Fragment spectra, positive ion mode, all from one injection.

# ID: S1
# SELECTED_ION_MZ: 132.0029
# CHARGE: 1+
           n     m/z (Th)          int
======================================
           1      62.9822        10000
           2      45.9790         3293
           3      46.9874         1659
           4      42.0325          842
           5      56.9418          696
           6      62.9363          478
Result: Reads as inorganic or metal-containing ion. Retention 208 s.

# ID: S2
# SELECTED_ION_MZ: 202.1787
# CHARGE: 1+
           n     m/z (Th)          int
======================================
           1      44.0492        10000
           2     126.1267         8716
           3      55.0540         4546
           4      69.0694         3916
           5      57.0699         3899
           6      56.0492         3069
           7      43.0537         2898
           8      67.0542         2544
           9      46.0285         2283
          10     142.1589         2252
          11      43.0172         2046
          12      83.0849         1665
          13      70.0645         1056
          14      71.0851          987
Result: C11H24NO2+; most likely C11H23NO2 as [M+H]+. No structure assigned. Retention 209 s.
Fragment ions: 142.1589 = C9H20N+ | 126.1267 = C8H16N+ | 83.0849 = C6H11+ | 71.0851 = C5H11+ | 70.0645 = C4H8N+ | 69.0694 = C5H9+ | 67.0542 = C5H7+ | 57.0699 = C4H9+ | 56.0492 = C3H6N+ | 55.0540 = C4H7+ | 46.0285 = CH4NO+ | 44.0492 = C2H6N+ | 43.0537 = C3H7+ | 43.0172 = C2H3O+

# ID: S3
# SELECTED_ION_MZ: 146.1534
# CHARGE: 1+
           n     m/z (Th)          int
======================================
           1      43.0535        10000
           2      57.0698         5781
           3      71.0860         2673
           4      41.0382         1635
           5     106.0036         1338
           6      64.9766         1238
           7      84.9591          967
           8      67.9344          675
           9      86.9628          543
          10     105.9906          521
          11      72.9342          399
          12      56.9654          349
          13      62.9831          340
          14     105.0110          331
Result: Composition C8H20NO+; not identified further. A better scan would help confirm this. Retention 209 s.
Fragment ions: 71.0860 = C5H11+ | 57.0698 = C4H9+ | 43.0535 = C3H7+ | 41.0382 = C3H5+

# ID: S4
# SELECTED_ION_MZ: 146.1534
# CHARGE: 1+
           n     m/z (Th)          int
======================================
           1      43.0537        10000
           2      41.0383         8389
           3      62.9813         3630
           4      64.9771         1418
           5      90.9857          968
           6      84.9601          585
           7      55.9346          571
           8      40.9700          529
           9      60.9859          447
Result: Composition C8H20NO+; not identified further. A better scan would help confirm this. Retention 209 s.
Fragment ions: 43.0537 = C3H7+ | 41.0383 = C3H5+

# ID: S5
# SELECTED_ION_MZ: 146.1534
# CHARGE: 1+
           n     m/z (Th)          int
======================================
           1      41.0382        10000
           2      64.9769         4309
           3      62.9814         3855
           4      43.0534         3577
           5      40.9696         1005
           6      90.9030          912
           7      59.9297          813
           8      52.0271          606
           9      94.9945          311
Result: Composition C8H20NO+; not identified further. A better scan would help confirm this. Retention 210 s.
Fragment ions: 43.0534 = C3H7+ | 41.0382 = C3H5+

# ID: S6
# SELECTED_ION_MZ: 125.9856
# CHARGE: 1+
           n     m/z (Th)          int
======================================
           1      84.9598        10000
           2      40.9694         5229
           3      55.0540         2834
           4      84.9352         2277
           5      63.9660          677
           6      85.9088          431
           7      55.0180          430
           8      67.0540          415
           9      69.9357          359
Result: Reads as inorganic or metal-containing ion. Retention 211 s.

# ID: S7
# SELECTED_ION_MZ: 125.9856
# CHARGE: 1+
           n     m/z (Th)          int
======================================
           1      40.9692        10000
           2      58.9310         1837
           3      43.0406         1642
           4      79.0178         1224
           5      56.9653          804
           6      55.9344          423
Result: Reads as inorganic or metal-containing ion. A better scan would help confirm this. Retention 211 s.

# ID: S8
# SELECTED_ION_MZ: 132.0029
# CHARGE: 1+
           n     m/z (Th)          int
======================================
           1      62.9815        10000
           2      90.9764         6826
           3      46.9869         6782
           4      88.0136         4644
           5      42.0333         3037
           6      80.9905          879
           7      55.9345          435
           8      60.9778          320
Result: Reads as inorganic or metal-containing ion. Retention 211 s.

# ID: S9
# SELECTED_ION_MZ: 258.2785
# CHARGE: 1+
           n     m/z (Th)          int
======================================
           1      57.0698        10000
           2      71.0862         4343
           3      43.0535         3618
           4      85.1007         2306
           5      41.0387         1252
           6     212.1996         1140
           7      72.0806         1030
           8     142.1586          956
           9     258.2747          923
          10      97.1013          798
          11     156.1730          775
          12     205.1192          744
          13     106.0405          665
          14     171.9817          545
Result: C16H36NO+; most likely C16H35NO as [M+H]+. No structure assigned. Retention 211 s.
Fragment ions: 142.1586 = C9H20N+ | 97.1013 = C7H13+ | 85.1007 = C6H13+ | 72.0806 = C4H10N+ | 71.0862 = C5H11+ | 57.0698 = C4H9+ | 43.0535 = C3H7+ | 41.0387 = C3H5+
Ranked candidates for C16H35NO [M+H]+: N-hexadecylhydroxylamine, CCCCCCCCCCCCCCCCNO 0.11 | O-hexadecylhydroxylamine, CCCCCCCCCCCCCCCCON 0.05 | something else 0.84

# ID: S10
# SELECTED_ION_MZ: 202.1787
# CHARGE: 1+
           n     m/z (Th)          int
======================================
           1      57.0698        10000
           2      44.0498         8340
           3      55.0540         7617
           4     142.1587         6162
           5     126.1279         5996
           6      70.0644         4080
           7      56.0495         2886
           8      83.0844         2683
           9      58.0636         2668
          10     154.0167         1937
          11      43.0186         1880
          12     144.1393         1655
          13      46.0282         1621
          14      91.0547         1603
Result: C11H24NO2+; most likely C11H23NO2 as [M+H]+. No structure assigned. Retention 212 s.
Fragment ions: 142.1587 = C9H20N+ | 126.1279 = C8H16N+ | 91.0547 = C7H7+ | 83.0844 = C6H11+ | 70.0644 = C4H8N+ | 57.0698 = C4H9+ | 56.0495 = C3H6N+ | 55.0540 = C4H7+ | 46.0282 = CH4NO+ | 44.0498 = C2H6N+ | 43.0186 = C2H3O+

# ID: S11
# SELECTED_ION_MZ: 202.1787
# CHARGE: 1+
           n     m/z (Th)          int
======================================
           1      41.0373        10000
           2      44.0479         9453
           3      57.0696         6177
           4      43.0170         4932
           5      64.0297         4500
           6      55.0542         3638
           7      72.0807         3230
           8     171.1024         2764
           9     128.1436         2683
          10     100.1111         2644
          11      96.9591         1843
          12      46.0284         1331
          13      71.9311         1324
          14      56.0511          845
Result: Best ion formula, uncertain: C11H24NO2+. Retention 212 s.
Fragment ions: 128.1436 = C8H18N+ | 100.1111 = C6H14N+ | 72.0807 = C4H10N+ | 64.0297 = C5H4+• | 57.0696 = C4H9+ | 55.0542 = C4H7+ | 46.0284 = CH4NO+ | 43.0170 = C2H3O+

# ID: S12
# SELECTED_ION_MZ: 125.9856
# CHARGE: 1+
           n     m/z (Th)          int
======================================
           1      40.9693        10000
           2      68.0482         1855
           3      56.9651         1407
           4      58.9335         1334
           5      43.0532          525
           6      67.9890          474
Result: Reads as inorganic or metal-containing ion. Retention 213 s.

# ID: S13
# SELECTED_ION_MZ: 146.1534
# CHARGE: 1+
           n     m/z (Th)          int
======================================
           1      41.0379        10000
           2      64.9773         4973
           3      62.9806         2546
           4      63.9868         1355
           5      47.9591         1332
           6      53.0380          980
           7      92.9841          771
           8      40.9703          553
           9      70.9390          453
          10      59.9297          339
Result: Composition C8H20NO+; not identified further. Some main peaks are unassigned, so the spectrum may be mixed. Retention 213 s.

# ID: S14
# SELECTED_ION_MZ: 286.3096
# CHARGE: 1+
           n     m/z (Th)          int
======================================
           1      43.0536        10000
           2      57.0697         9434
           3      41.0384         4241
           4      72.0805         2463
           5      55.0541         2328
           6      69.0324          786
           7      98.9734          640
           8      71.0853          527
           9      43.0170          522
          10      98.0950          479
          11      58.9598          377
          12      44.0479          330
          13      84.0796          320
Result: C18H40NO+; most likely C18H39NO as [M+H]+. No structure assigned. Retention 213 s.
Fragment ions: 72.0805 = C4H10N+ | 71.0853 = C5H11+ | 57.0697 = C4H9+ | 55.0541 = C4H7+ | 43.0536 = C3H7+ | 43.0170 = C2H3O+ | 41.0384 = C3H5+

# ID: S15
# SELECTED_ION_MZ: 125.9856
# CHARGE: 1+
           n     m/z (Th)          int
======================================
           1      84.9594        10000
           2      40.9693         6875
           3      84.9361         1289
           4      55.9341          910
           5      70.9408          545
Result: Reads as inorganic or metal-containing ion. Retention 214 s.

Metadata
Sample origin: Phaeobacter piscinae
Acquired on: 6540 Q-TOF LC/MS
This injection: time: 72 h; strain: S26; genome: PRJNA266107; genotype: wild type
Title: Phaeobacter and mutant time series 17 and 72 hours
